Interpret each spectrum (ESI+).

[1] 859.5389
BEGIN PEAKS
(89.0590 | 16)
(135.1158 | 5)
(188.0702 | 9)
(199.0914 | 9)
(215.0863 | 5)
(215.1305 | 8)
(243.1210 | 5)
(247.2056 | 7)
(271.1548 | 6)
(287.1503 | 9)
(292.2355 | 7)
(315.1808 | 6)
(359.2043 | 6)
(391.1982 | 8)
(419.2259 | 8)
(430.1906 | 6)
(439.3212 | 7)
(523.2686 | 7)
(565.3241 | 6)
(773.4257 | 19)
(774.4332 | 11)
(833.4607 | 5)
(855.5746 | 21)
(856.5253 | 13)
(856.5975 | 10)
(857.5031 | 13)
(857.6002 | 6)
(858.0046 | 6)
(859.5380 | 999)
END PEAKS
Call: Tentative composition C43H80NaO15+. This scan alone may not settle the call. RT = 6.2 min

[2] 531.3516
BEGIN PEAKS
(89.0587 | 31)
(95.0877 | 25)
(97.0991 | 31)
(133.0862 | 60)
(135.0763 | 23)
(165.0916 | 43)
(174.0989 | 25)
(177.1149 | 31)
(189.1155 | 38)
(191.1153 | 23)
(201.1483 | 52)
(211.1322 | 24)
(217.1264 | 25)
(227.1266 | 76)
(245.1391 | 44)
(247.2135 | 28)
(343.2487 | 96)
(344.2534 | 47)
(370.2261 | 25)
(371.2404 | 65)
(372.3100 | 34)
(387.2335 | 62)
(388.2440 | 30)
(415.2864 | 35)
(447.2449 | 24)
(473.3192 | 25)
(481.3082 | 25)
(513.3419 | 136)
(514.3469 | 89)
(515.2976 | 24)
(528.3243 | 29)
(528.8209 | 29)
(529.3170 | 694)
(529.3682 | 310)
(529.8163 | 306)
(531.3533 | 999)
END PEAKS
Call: Tentative composition C26H52NaO9+. This ion alone may not settle the call. Much of the strong signal is not assigned to this ion. RT = 6.2 min

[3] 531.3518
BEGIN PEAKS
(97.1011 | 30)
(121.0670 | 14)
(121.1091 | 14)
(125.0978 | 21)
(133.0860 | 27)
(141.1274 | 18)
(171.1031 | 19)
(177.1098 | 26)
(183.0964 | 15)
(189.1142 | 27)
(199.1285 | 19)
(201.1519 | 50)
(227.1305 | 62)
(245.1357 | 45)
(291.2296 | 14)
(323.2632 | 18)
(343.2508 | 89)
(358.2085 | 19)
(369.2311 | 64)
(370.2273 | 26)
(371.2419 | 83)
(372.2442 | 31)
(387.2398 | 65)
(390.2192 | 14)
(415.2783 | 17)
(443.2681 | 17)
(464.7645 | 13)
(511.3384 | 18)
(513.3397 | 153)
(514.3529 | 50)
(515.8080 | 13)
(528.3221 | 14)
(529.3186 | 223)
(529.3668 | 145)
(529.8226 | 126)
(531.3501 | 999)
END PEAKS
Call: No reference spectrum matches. No confident formula. Small ions: 133.0860 C6H13O3+, 97.1011 C7H13+. RT = 6.1 min

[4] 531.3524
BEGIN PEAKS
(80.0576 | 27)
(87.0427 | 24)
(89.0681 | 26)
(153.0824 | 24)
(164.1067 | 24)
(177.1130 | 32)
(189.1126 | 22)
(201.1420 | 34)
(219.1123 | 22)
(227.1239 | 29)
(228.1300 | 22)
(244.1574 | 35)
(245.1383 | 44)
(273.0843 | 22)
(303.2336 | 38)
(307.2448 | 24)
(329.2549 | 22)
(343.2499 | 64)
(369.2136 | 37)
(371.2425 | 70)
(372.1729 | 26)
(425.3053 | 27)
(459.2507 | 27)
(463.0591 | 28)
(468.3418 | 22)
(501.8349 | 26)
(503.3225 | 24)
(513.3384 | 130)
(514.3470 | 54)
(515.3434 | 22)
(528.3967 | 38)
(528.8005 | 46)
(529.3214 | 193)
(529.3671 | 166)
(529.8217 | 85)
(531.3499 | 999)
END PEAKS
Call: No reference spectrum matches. No confident formula. Mass differences fit C2H4 to 503.3225. RT = 6.1 min

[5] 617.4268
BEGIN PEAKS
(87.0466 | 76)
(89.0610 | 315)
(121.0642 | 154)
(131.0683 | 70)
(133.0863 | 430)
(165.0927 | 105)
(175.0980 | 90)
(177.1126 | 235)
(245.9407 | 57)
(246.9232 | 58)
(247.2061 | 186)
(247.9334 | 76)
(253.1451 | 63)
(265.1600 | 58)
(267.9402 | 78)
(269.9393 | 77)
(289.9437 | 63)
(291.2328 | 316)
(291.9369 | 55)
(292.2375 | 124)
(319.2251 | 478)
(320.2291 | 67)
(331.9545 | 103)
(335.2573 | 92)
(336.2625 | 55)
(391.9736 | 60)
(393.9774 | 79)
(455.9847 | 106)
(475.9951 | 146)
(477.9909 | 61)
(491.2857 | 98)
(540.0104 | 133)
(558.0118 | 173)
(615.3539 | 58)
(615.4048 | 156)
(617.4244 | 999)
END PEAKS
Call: Tentative composition C33H61O10+. RT = 6.2 min

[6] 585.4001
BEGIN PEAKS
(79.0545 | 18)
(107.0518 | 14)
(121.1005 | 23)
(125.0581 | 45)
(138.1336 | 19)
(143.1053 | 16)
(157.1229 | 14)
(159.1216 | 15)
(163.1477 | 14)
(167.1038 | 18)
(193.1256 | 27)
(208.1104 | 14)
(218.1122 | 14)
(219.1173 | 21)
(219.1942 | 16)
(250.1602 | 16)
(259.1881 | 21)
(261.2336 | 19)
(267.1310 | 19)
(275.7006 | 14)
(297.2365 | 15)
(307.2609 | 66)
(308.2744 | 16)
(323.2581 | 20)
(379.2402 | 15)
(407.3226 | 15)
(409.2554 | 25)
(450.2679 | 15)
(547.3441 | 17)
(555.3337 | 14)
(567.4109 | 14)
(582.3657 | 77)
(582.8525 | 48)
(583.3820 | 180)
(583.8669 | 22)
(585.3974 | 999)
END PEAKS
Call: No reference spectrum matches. No confident formula. Small ions: 163.1477 C12H19+, 157.1229 C9H17O2+, 79.0545 C6H7+. RT = 6.0 min

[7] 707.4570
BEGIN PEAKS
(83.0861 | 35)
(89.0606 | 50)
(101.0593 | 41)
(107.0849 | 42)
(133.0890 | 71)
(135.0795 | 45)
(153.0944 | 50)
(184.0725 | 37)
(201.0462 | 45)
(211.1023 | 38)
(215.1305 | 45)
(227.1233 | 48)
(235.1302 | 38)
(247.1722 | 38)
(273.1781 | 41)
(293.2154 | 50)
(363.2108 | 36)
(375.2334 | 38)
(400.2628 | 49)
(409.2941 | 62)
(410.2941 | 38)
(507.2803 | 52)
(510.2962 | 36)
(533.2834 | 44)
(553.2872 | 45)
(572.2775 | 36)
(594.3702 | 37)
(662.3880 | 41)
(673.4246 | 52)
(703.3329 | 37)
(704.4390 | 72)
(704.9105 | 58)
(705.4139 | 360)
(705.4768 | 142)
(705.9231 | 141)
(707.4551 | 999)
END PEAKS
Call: Tentative composition C34H68NaO13+. This scan alone may not settle the call. RT = 6.1 min

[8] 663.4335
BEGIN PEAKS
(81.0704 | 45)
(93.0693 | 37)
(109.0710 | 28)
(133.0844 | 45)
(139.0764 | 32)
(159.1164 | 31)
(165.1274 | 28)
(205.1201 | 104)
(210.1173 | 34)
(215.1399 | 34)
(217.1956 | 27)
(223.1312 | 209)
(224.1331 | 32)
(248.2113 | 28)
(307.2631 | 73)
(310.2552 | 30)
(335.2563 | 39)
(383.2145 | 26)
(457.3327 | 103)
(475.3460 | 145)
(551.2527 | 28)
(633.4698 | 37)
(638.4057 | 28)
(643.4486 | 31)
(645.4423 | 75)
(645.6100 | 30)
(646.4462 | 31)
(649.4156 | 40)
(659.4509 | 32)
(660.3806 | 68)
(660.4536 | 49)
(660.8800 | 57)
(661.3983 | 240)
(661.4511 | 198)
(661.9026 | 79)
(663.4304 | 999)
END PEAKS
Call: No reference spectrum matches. No confident formula. Small ions: 159.1164 C12H15+, 93.0693 C7H9+, 81.0704 C6H9+. RT = 6.1 min

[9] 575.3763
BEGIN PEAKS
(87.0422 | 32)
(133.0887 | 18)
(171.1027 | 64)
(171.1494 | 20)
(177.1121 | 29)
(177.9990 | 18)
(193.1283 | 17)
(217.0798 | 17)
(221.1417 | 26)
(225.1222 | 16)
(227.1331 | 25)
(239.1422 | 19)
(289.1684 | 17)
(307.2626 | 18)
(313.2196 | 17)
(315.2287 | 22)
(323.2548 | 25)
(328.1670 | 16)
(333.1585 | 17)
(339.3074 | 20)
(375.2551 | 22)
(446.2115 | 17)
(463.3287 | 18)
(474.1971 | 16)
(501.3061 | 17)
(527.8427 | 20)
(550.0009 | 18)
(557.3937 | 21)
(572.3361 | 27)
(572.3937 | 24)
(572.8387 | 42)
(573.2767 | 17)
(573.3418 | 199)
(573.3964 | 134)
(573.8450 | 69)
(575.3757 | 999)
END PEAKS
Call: Tentative composition C28H56NaO10+. This scan alone may not settle the call. RT = 6.1 min

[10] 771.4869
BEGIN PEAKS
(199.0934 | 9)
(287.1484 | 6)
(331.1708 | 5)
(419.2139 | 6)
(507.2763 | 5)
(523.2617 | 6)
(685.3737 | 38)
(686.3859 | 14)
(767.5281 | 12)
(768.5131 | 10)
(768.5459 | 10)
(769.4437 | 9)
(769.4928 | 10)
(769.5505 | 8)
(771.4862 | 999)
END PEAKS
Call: Tentative composition C41H71O13+. This scan alone may not settle the call. RT = 6.2 min

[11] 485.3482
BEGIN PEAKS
(85.0997 | 95)
(89.0600 | 306)
(93.0702 | 72) <C7H9+>
(97.1028 | 59)
(107.0704 | 52) <C4H11O3+>
(121.0629 | 167)
(125.0965 | 43) <C8H13O+>
(131.0708 | 49) <C6H11O3+>
(133.0871 | 345)
(135.0813 | 34) <C9H11O+>
(135.1236 | 45)
(147.0796 | 54)
(154.0657 | 37)
(165.0922 | 119) <C10H13O2+>
(166.0938 | 30)
(177.1110 | 260)
(209.1174 | 149) <C12H17O3+>
(221.1370 | 48)
(235.1316 | 39)
(247.2052 | 178) <C17H27O+>
(253.1390 | 70)
(265.1739 | 35)
(271.1583 | 65)
(281.1891 | 39)
(291.2347 | 283)
(295.2342 | 48)
(315.1832 | 86)
(323.2425 | 36) <C16H35O6+>
(335.2578 | 105) <C21H35O3+>
(359.2076 | 725) <C18H31O7+>
(360.2111 | 145)
(383.2800 | 36) <C22H39O5+>
(467.3140 | 53)
(482.7867 | 40)
(483.3259 | 125)
(485.3461 | 999) <precursor>
END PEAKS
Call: [M+H]+ of C27H48O7; a weak lead is CCCCCCCCCc1ccc(OCCOCCOCCOCCOCCOCCO)cc1 or something close to it. This scan alone may not settle the call. (p = 0.50). RT = 6.3 min.
Candidates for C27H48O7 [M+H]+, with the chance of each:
CCCCCCCCCc1ccc(OCCOCCOCCOCCOCCOCCO)cc1 (0.11)
CCCCCCC(C)(C)c1ccc(OCCOCCOCCOCCOCCOCCO)cc1 (0.10)
other (0.79)

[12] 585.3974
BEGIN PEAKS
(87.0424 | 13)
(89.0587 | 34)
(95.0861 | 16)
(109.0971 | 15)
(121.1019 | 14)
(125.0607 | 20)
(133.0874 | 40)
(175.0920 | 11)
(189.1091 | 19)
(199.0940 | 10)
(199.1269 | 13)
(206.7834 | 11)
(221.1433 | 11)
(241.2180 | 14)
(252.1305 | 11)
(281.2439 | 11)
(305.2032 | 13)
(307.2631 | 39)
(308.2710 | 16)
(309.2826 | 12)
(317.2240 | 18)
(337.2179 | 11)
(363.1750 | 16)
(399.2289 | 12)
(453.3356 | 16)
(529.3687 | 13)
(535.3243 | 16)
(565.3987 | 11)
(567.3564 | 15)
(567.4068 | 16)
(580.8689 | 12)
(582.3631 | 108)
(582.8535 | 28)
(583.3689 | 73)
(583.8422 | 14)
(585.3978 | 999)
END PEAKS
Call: Tentative composition C30H58NaO9+. This spectrum alone may not be enough to confirm it. RT = 6.0 min

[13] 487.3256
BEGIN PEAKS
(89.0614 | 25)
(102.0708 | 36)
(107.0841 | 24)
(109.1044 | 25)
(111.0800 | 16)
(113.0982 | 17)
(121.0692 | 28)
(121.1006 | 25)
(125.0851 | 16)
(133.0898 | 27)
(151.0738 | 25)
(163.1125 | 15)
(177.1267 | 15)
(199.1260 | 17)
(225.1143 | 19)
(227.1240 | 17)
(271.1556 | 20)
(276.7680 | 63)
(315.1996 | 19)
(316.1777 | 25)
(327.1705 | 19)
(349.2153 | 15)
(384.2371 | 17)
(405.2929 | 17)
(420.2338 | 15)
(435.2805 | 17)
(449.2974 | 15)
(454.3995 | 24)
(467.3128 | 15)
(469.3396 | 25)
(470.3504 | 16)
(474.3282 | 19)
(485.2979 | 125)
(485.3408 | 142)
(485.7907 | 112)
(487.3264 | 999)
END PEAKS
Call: Tentative composition C24H48NaO8+. This ion alone may not settle the call. RT = 6.1 min

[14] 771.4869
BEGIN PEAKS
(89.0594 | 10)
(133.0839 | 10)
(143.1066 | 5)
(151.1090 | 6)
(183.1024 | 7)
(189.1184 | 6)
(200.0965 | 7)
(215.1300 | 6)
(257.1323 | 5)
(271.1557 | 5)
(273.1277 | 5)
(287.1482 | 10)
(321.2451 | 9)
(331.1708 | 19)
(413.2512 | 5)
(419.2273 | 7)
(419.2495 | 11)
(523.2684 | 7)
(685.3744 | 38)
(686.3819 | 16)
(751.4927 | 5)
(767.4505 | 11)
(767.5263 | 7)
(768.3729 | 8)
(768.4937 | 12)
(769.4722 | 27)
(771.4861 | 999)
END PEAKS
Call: Tentative composition C41H71O13+. This scan alone may not settle the call. RT = 6.2 min

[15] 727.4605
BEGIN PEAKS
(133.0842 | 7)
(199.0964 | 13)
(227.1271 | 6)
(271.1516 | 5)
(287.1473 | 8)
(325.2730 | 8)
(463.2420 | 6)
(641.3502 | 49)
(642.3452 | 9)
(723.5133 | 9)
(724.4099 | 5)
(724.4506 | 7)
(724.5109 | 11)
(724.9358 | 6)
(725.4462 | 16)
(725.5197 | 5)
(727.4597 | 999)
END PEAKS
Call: Tentative composition C39H67O12+. This scan alone may not settle the call. RT = 6.2 min

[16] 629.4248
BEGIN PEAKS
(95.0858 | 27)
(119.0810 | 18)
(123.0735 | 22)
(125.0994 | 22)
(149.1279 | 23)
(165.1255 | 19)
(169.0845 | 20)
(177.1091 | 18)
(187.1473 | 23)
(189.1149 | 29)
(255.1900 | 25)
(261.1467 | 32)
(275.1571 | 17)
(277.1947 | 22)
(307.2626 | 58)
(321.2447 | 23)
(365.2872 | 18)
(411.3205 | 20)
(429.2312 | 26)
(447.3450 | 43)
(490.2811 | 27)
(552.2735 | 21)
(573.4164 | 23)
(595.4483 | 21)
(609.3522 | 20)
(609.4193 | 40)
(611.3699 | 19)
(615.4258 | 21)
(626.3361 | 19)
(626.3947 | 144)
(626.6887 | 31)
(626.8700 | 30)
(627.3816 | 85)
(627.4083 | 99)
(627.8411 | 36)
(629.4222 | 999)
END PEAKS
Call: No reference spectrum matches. No confident formula. Mass differences fit HF to 609.4193. Small ions: 119.0810 C4H11N2O2+, 95.0858 C7H11+. RT = 6.0 min
